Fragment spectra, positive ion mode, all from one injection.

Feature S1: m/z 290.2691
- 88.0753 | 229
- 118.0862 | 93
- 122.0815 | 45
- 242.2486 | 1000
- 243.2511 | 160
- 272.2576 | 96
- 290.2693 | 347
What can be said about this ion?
Likely formula C16H35NO3 ([M+H]+, ion C16H36NO3+). RT 5.4 min.

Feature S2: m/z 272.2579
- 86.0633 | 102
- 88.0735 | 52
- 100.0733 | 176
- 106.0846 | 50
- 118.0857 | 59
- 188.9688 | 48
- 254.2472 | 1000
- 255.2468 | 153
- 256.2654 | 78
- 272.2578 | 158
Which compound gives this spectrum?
Composition C16H34NO2+; not identified further. This scan alone may not settle the call. RT 5.4 min.
Peak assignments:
  m/z 272.2578 precursor
  m/z 254.2472 C16H32NO+ (H2O lost)
  m/z 118.0857 C5H12NO2+

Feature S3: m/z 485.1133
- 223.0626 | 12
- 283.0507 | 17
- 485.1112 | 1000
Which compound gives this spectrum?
Composition C23H21F3N2NaO3S+; not identified further. This ion alone may not settle the call. RT 7.7 min.

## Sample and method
Mass spectrometer: impact
Method: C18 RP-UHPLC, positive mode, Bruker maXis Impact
Run type: blank
Dataset: SEED Sediment Samples Dec 2018
Tags: Marine Sediment, Reef, Soil
